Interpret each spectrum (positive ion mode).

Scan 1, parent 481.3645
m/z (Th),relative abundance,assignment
107.0866,36,
109.1023,31,
121.1002,33,C9H13+
133.1011,23,C10H13+
135.1162,56,C10H15+
146.1046,23,
149.1315,38,C11H17+
161.1321,35,C12H17+
163.1113,23,C11H15O+
163.1488,51,
165.0907,100,C10H13O2+
166.0935,26,
175.1470,23,C13H19+
189.1626,37,C14H21+
203.1758,34,
215.1849,27,
221.1879,36,
229.1927,45,
423.3614,41,C30H47O+ (loss of H3NaO2)
424.3564,25,
441.3869,32,
481.3608,68,precursor
ID: C30H50NaO3+; most likely C30H50O3 as [M+Na]+. No structure assigned. This scan alone may not settle the call. (p = 0.81). Elutes at 628 s.

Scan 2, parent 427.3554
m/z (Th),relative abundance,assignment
97.0651,4,
107.9365,4,
137.0954,5,C9H13O+
149.1332,4,
159.1163,3,
160.8082,3,
161.0947,3,
163.0734,16,
165.0896,100,C10H13O2+
166.0925,14,
177.0869,5,
199.1230,4,
205.1258,8,
215.0277,3,
285.1331,4,
312.2328,3,
339.1472,4,
339.2193,4,
345.2695,4,
371.1822,5,
372.2022,4,
389.2786,3,
ID: C29H47O2+; most likely C29H46O2 as [M+H]+. No structure assigned. Class: Prenol lipids. (p = 0.80). Elutes at 633 s.

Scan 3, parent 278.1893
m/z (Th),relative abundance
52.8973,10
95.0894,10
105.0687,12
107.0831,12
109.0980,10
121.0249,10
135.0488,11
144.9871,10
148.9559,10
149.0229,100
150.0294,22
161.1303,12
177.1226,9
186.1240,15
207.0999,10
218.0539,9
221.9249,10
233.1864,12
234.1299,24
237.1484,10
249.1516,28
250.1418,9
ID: Ion formula probably C20H24N+. This scan alone may not settle the call. Much of the strong signal is not assigned to this ion. Elutes at 678 s.

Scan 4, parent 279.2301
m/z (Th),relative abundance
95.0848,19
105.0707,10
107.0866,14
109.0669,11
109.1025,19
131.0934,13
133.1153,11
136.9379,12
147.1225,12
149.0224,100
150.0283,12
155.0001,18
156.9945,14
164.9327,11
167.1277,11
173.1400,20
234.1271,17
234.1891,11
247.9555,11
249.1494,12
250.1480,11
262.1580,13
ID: Composition C18H31O2+; not identified further. This scan alone may not settle the call. Much of the strong signal is not assigned to this ion. Elutes at 667 s.

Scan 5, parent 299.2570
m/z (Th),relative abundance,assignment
95.0858,36,C7H11+
97.1016,15,C7H13+
99.0155,12,
105.0689,17,C8H9+
107.0861,27,C8H11+
109.1019,21,
121.1025,17,
123.1168,38,C9H15+
133.0998,24,C10H13+
137.0963,13,C9H13O+
137.1259,13,
141.1274,100,C9H17O+
142.1326,19,
147.1165,39,C11H15+
149.1323,19,C11H17+
161.1325,13,C12H17+
163.1458,14,
169.1561,16,
183.1776,12,
235.2398,19,C17H31+ (loss of CH2O2 + H2O)
245.2269,14,C18H29+ (loss of 3 H2O)
253.2540,30,
ID: Ion formula probably C18H35O3+. (p = 0.90). Elutes at 635 s.

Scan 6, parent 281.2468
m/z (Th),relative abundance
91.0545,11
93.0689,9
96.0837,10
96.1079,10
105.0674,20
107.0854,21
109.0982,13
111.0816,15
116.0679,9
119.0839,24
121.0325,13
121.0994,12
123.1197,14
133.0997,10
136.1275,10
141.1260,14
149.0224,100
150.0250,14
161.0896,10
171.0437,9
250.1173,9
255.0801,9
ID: Ion formula probably C18H33O2+. Much of the strong signal is not assigned to this ion. Elutes at 637 s.

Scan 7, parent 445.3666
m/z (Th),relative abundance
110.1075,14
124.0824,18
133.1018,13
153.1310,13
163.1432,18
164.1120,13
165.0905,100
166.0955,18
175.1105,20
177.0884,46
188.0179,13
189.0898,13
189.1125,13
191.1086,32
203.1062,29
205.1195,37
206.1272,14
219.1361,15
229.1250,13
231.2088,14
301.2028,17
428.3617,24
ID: Ion formula probably C29H49O3+. Much of the strong signal is not assigned to this ion. Elutes at 725 s.

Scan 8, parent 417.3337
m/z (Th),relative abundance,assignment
137.0593,100,C8H9O2+
137.1778,6,
138.0626,7,
163.0733,7,
163.1162,8,
165.0892,32,C10H13O2+
177.0922,11,
191.1035,10,
203.1089,9,
205.1197,7,
207.1016,11,C12H15O3+
217.1189,11,
225.1377,7,
228.1451,7,
321.2113,9,
337.1829,6,
339.2202,11,
344.2524,9,
345.2556,12,
357.2262,8,
399.2904,7,
417.3278,7,
ID: C27H45O3+; most likely C27H44O3 as [M+H]+. No structure assigned. This scan alone may not settle the call. (p = 0.72). Elutes at 621 s.

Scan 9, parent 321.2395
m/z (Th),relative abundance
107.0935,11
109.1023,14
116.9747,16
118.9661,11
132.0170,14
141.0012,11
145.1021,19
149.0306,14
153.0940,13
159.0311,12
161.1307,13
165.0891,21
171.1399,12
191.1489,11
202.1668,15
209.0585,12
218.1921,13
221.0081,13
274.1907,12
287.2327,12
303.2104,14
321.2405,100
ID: Ion formula probably C20H33O3+. This scan alone may not settle the call. Much of the strong signal is not assigned to this ion. Elutes at 635 s.

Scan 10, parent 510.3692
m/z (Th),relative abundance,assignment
95.0851,20,C7H11+
107.0849,15,C8H11+
121.1040,13,
133.1019,18,
135.1167,36,C10H15+
142.0278,76,
147.1172,33,C11H15+
149.1312,17,C11H17+
161.1309,34,C12H17+
175.1469,14,C13H19+
187.1413,13,
201.1586,16,
203.1780,18,C15H23+
219.2104,15,C16H27+
230.1943,16,
233.2288,15,
243.2072,15,
257.2200,14,
287.2726,15,C21H35+
341.3068,18,C24H39N+•
369.3513,100,C27H45+
370.3504,26,
ID: [M+H]+ of C29H52NO4P; best candidate, uncertain: CC(C)CCCC(C)C1CCC2C3CC=C4CC(OP(=O)(O)OCCN)CCC4(C)C3CCC12C. Class: Steroids and steroid derivatives. (p = 0.53). Elutes at 662 s.
Ranked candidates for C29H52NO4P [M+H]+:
- 0.53 CC(C)CCCC(C)C1CCC2C3CC=C4CC(OP(=O)(O)OCCN)CCC4(C)C3CCC12C
- 0.04 CC(C)CCCC(C)C1CCC2C3CC=C4CC(NCCOP(=O)(O)O)CCC4(C)C3CCC12C (in silico)
- 0.43 other

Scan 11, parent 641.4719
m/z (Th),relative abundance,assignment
92.0554,4,
131.0345,5,
248.2377,4,
292.7320,5,
321.2357,15,
322.2454,7,
327.2417,6,
337.1480,4,
337.2051,4,
339.1145,4,
341.2003,8,
343.2208,100,C20H32NaO3+
343.2942,4,C22H40NaO+
344.2221,11,
345.2014,8,C19H30NaO4+
345.2466,6,
355.2159,5,
359.6854,5,
365.1304,4,
371.2252,5,
379.1824,4,
585.3459,4,
ID: Ion formula probably C38H66NaO6+. Elutes at 640 s.

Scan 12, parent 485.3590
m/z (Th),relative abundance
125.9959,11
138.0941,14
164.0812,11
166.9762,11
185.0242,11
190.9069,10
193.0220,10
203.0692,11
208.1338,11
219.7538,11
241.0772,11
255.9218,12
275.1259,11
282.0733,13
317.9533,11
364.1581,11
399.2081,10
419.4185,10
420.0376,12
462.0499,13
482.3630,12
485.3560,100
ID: Ion formula probably C29H50NaO4+. This ion alone may not settle the call. Much of the strong signal is not assigned to this ion. Elutes at 723 s.

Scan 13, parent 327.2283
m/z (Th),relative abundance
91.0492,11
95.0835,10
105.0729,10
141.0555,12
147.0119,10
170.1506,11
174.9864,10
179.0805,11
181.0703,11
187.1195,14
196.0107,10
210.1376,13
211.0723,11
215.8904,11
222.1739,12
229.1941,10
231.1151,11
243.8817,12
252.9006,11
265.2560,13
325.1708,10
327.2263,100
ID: Ion formula probably C20H32NaO2+. This scan alone may not settle the call. Much of the strong signal is not assigned to this ion. Elutes at 710 s.

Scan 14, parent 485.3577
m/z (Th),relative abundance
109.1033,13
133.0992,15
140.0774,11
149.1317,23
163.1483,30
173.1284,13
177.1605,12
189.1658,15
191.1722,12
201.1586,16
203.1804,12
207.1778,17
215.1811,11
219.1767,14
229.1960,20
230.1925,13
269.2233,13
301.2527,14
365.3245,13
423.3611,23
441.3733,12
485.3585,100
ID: Ion formula probably C31H49O4+. This scan alone may not settle the call. Elutes at 626 s.

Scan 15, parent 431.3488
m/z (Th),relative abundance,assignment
111.0765,5,
119.0505,5,
151.0742,100,C9H11O2+
152.0777,17,
165.0918,12,
177.0891,8,C11H13O2+
191.1055,9,C12H15O2+
193.1241,10,
203.1068,6,C13H15O2+
205.1185,6,
213.1239,5,
216.1123,6,
217.1210,14,C14H17O2+
218.1241,5,
221.1157,15,C13H17O3+
231.1363,5,C15H19O2+
260.1812,4,
337.1967,6,
369.1762,6,
413.3292,7,
417.1340,5,
431.3505,15,precursor
ID: C28H47O3+; most likely C28H46O3 as [M+H]+. No structure assigned. Class: Prenol lipids. This scan alone may not settle the call. (p = 0.78). Elutes at 648 s.
Ranked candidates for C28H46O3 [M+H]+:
- 0.07 Cc1c(O)cc2c(c1C)OC(C)(C(=O)CCC(C)CCCC(C)CCCC(C)C)CC2 (in silico)
- 0.04 Cc1c(O)cc2c(c1C)OC(C)(CCCC(C)CCCC(C)CCCC(C)C)CC2=O
- 0.89 other

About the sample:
Listed for the study as a whole: Homo sapiens, Rattus norvegicus
Acquired on: maXis
Preparation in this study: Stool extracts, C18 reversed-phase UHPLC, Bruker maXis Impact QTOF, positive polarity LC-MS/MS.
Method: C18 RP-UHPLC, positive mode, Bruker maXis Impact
Material: stool
Project: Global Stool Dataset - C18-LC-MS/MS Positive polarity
Keywords: Stool
